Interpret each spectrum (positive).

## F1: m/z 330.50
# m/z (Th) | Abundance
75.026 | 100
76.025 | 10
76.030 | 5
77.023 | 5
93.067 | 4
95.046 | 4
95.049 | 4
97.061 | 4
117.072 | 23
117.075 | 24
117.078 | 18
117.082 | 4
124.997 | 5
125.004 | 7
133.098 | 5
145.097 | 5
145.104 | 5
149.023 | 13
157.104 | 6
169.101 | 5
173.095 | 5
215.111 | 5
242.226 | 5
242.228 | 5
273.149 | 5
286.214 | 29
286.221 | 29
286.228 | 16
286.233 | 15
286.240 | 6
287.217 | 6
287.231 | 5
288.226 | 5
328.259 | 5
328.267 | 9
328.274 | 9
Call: By mass alone: 77.023 C2H5O3+. RT = 415 s

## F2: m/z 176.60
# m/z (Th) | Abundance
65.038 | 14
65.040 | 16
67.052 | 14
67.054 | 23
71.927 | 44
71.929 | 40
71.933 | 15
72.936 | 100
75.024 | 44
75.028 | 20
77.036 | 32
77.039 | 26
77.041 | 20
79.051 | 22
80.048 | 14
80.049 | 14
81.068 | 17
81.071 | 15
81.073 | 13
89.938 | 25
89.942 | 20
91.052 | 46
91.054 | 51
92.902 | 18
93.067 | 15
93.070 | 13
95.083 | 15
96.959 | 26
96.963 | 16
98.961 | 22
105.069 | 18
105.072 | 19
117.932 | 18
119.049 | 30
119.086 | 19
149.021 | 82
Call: Reads as inorganic or metal-containing ion. This scan alone may not settle the call. (p = 0.78). RT = 418 s

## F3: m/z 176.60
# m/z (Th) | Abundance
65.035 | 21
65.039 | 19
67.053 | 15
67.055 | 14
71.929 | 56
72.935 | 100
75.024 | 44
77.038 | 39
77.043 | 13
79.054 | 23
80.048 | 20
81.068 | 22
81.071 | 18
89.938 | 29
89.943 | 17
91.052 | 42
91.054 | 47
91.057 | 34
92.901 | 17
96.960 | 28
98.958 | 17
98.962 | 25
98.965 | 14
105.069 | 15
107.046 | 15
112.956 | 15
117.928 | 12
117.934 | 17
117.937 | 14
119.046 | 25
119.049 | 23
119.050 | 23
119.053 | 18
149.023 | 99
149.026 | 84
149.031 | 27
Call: Reads as inorganic or metal-containing ion. This scan alone may not settle the call. (p = 0.78). RT = 417 s

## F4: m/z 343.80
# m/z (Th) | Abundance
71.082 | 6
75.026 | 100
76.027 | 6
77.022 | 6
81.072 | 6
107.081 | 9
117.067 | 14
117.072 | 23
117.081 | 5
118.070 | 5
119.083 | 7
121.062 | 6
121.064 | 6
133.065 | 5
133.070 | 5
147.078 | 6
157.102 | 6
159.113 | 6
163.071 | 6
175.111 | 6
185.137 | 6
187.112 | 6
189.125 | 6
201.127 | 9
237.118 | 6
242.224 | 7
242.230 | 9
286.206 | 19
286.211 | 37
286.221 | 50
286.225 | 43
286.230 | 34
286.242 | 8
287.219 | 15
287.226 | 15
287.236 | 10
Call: By mass alone: 107.081 C3H11N2O2+. RT = 414 s

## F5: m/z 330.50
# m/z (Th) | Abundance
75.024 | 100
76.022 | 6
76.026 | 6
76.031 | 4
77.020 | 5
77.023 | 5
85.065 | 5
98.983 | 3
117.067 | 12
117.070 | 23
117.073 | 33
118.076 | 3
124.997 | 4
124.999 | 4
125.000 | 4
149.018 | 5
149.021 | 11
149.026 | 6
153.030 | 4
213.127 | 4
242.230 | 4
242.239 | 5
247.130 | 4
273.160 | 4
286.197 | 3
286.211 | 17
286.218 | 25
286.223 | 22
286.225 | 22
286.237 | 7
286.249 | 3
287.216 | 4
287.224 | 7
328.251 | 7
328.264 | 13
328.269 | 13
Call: By mass alone: 117.070 C9H9+, 85.065 C5H9O+. RT = 416 s

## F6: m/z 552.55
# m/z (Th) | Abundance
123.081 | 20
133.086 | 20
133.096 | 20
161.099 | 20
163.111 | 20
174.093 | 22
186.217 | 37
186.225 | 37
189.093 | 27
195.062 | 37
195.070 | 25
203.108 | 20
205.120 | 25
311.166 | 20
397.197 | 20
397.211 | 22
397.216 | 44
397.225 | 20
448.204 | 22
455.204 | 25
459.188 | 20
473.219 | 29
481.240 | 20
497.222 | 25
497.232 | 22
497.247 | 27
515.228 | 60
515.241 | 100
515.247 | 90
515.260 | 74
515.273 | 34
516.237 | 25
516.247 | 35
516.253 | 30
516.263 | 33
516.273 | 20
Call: By mass alone: 133.086 C6H13O3+, 123.081 C8H11O+. RT = 414 s

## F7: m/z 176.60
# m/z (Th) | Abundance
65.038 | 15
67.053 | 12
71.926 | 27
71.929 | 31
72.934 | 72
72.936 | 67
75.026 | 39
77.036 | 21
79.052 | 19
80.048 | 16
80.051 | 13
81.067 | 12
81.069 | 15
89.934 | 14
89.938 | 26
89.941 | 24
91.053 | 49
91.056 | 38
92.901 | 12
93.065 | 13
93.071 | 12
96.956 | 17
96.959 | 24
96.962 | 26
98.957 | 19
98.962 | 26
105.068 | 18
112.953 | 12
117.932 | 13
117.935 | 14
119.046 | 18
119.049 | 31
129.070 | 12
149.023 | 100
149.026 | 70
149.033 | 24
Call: Reads as inorganic or metal-containing ion. This scan alone may not settle the call. (p = 0.78). RT = 416 s

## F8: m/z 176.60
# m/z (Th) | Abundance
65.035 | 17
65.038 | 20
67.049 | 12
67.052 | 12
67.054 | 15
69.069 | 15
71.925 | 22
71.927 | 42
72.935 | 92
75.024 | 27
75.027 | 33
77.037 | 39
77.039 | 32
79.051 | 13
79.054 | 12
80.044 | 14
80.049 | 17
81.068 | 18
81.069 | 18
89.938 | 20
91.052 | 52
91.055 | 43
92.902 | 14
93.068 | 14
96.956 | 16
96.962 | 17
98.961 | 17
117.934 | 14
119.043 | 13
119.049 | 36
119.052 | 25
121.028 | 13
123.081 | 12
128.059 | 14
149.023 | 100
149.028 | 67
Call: Reads as inorganic or metal-containing ion. This scan alone may not settle the call. (p = 0.78). RT = 415 s

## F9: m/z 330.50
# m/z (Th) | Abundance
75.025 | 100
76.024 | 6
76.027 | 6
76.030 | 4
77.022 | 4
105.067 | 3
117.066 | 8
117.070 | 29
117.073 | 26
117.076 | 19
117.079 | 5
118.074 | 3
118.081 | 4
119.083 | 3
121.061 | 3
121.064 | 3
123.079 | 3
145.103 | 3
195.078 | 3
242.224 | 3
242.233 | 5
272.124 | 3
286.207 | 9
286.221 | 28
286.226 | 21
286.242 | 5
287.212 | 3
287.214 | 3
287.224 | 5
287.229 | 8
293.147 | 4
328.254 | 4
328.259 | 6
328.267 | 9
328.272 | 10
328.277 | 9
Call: By mass alone: 117.070 C9H9+, 117.066 C4H9N2O2+. RT = 412 s

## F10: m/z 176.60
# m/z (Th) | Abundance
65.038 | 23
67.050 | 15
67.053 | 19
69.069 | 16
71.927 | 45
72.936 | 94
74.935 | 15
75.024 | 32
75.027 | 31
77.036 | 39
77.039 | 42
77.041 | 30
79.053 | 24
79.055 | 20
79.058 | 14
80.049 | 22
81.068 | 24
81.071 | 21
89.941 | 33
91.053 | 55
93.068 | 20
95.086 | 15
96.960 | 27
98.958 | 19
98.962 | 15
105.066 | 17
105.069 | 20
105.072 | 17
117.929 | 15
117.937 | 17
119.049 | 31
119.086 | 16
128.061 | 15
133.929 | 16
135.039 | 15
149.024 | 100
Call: Reads as inorganic or metal-containing ion. This scan alone may not settle the call. (p = 0.78). RT = 416 s

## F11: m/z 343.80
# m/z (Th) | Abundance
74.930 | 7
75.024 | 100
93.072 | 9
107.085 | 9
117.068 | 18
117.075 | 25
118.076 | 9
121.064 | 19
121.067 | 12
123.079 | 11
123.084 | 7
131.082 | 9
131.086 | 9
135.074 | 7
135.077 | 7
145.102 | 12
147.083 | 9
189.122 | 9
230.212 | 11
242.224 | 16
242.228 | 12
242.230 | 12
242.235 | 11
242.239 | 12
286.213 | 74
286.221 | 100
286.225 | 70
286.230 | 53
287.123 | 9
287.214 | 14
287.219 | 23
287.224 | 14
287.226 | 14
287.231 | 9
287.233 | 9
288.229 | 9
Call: By mass alone: 131.086 C10H11+, 107.085 C8H11+. RT = 417 s

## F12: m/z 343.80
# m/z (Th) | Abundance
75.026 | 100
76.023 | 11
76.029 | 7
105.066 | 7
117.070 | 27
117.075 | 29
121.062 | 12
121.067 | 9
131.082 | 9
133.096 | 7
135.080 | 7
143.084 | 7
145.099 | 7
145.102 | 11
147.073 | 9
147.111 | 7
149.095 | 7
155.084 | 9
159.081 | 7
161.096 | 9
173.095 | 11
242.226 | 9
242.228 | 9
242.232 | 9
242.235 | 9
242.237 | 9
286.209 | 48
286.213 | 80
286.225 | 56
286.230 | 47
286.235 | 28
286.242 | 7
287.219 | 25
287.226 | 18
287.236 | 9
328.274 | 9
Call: By mass alone: 135.080 C9H11O+, 117.070 C9H9+, 105.066 C3H9N2O2+. RT = 416 s

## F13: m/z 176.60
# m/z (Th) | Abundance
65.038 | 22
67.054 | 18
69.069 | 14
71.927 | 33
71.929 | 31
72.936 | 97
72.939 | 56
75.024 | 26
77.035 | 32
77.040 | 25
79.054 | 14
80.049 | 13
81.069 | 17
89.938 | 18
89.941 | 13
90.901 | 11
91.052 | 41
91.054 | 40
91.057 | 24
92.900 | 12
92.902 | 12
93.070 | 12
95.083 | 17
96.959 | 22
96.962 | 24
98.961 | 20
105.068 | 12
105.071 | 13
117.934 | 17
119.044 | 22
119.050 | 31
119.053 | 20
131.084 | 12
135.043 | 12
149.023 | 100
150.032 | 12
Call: Reads as inorganic or metal-containing ion. This scan alone may not settle the call. (p = 0.78). RT = 419 s

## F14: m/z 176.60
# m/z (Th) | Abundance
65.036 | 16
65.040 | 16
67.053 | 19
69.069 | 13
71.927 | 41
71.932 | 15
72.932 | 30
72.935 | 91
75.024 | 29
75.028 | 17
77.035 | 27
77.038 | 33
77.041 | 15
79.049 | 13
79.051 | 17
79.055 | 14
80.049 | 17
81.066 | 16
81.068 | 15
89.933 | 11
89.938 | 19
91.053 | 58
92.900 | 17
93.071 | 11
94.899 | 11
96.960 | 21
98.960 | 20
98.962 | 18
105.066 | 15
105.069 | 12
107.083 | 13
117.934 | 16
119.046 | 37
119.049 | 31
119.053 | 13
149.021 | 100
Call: Reads as inorganic or metal-containing ion. This scan alone may not settle the call. (p = 0.78). RT = 413 s

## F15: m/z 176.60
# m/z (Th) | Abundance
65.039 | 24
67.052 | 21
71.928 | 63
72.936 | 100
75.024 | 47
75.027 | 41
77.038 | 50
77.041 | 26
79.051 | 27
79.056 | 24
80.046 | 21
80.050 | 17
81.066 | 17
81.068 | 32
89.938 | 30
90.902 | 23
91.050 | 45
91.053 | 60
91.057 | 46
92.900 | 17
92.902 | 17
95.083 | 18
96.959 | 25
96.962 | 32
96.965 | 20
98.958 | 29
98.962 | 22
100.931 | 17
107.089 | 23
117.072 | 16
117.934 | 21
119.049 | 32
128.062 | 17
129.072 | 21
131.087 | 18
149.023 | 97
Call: Reads as inorganic or metal-containing ion. This scan alone may not settle the call. (p = 0.78). RT = 414 s

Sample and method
Species named by the depositors: Water
Preparation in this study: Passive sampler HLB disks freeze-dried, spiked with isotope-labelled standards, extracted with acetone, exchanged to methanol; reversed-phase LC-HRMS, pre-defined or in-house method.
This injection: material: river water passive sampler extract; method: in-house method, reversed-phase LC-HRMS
Tags: Network
MassIVE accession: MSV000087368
